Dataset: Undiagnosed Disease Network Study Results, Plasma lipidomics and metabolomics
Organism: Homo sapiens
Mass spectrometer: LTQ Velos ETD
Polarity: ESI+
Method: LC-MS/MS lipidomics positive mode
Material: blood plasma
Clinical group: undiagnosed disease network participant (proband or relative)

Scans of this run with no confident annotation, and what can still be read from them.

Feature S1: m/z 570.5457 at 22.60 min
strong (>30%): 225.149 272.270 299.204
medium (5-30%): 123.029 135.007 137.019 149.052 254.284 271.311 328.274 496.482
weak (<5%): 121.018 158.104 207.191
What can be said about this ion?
Tentative composition C35H72NO4+. A better scan would help confirm this.

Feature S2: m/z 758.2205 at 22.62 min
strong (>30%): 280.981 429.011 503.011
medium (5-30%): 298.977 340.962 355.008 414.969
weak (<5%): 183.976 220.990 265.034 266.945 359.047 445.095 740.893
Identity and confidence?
Likely siloxane background ion. A better scan would help confirm this.

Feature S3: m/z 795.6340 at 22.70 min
strong (>30%): 612.569 736.561 [C41H80NNaO6P+ (loss of C3H9N)]
medium (5-30%): 146.982 [C2H5NaO4P+]
weak (<5%): 572.576 590.589 795.636 [precursor]
Which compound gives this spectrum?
Likely formula C44H89N2O6P ([M+Na]+, ion C44H89N2NaO6P+).

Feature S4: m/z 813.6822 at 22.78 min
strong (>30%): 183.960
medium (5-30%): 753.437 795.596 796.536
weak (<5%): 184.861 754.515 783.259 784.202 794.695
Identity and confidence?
Tentative composition C47H94N2O6P+. A better scan would help confirm this. Much of the strong signal is not assigned to this ion.

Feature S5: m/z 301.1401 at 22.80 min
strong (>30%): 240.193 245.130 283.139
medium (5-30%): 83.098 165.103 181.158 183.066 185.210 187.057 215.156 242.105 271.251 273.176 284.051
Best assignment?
Tentative composition C16H22NaO4+. A better scan would help confirm this.

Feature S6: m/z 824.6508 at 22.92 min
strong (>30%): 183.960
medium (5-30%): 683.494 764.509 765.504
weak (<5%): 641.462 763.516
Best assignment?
Tentative composition C48H91NO7P+. A better scan would help confirm this. Much of the strong signal is not assigned to this ion.

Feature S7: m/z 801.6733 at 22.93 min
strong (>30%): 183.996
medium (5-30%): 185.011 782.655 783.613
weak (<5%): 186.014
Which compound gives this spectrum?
Tentative composition C46H92N2O6P+. The selected precursor is its M+2 isotope peak.

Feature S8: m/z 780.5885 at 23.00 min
strong (>30%): 420.310 [C25H42NO4+]
medium (5-30%): 361.263 762.552
weak (<5%): 639.489
What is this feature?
Tentative composition C45H83NO7P+.

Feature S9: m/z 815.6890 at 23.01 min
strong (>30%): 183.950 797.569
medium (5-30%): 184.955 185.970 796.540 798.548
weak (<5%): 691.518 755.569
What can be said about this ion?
Tentative composition C47H94N2O6P+. The selected precursor is its M+2 isotope peak.

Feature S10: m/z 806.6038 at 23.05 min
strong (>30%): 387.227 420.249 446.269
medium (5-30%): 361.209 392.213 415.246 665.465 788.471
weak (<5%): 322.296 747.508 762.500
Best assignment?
Tentative composition C47H85NO7P+.

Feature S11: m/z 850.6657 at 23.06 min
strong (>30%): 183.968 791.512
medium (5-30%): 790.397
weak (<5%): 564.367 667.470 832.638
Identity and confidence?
Tentative composition C50H93NO7P+. A better scan would help confirm this. Much of the strong signal is not assigned to this ion.

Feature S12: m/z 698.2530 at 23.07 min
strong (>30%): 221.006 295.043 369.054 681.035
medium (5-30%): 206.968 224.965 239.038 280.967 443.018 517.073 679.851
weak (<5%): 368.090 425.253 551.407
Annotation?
Likely siloxane background ion. A better scan would help confirm this.

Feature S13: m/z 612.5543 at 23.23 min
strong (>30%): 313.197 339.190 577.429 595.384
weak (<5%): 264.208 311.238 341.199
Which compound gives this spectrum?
Tentative composition C37H74NO5+. A better scan would help confirm this. Much of the strong signal is not assigned to this ion.

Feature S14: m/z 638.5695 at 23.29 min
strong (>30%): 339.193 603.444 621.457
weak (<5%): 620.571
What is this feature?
Ion formula C39H76NO5+; adduct and structure open. A better scan would help confirm this. Much of the strong signal is not assigned to this ion.

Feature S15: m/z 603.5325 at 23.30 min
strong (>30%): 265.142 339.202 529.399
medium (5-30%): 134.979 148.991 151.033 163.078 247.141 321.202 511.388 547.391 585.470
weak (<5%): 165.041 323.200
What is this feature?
Ion formula C39H71O4+; adduct and structure open. A better scan would help confirm this.

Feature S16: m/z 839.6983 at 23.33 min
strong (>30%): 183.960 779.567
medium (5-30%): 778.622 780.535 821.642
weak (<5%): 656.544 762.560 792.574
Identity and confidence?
Ion formula C49H96N2O6P+; adduct and structure open. A better scan would help confirm this. Much of the strong signal is not assigned to this ion.

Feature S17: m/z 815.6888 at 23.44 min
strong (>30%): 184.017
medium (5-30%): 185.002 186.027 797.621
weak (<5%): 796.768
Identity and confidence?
Tentative composition C47H94N2O6P+. The selected precursor is its M+2 isotope peak.

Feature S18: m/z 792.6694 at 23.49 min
strong (>30%): 264.263 612.604
medium (5-30%): 614.617 630.610 [C46H78+•] 667.632
weak (<5%): 600.672 668.617 [C41H82NO5+ (loss of C7H8O2)]
Annotation?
Tentatively the lipid HexCer 42:2;O2 (C48H91NO8, [M+H-H2O]+).

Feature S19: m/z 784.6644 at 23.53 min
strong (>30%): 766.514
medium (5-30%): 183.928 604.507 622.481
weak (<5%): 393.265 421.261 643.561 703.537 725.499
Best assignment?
Ion formula C46H90NO8+; adduct and structure open. A better scan would help confirm this. Much of the strong signal is not assigned to this ion.

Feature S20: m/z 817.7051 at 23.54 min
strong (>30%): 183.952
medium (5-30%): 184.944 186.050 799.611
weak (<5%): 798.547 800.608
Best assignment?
Tentative composition C47H96N2O6P+. The selected precursor is its M+2 isotope peak.

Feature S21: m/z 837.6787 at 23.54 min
strong (>30%): 654.614 [C42H81NNaO2+ (loss of C5H14NO4P)] 778.607 [C44H86NNaO6P+ (loss of C3H9N)]
medium (5-30%): 146.982 [C2H5NaO4P+] 632.634 [C42H82NO2+] 837.681 [precursor]
weak (<5%): 653.600
Annotation?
Likely the lipid SM 42:1;O2 (C47H95N2O6P, [M+Na]+).

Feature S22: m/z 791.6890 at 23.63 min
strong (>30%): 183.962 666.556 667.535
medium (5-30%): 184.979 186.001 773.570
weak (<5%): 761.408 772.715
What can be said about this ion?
Tentative composition C45H94N2O6P+. The selected precursor is its M+2 isotope peak.

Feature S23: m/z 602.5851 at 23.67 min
strong (>30%): 262.253 [C18H32N+]
medium (5-30%): 236.237 [C16H30N+] 250.253 [C17H32N+] 264.268 [C18H34N+] 280.263 [C18H34NO+]
weak (<5%): 282.279
Best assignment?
Tentatively the lipid Cer 40:2;O2 (C40H77NO3, [M+H-H2O]+).

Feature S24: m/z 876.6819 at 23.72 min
strong (>30%): 184.008
medium (5-30%): 526.259 542.364 590.454 [C32H65NO6P+] 601.346 750.604 795.614 [C46H86NO7P+•] 796.587 816.516 817.644 [C50H90O6P+ (loss of C2H5NO)] 823.725 825.635 858.709 859.611
What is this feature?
Likely the lipid PC O-44:6 (C52H94NO7P, [M+H]+). A better scan would help confirm this.

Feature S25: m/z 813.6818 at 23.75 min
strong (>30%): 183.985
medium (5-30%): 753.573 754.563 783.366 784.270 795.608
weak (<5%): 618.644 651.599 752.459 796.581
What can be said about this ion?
Tentative composition C47H94N2O6P+. Much of the strong signal is not assigned to this ion.

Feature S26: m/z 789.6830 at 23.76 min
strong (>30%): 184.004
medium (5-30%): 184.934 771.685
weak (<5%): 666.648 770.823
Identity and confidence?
Tentative composition C45H94N2O6P+. A better scan would help confirm this.

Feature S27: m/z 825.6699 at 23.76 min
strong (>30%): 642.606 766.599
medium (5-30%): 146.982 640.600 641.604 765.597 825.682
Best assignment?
Tentative composition C46H93N2NaO6P+. The selected precursor is its M+2 isotope peak.

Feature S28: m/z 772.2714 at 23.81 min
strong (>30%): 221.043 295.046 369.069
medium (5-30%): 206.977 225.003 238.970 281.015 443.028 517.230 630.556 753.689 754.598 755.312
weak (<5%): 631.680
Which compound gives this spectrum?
Likely siloxane background ion. A better scan would help confirm this.

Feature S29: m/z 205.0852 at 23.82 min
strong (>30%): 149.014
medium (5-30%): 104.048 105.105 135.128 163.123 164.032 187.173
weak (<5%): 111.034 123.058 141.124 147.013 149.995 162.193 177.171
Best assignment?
Tentative composition C12H13O3+. A better scan would help confirm this. Much of the strong signal is not assigned to this ion.
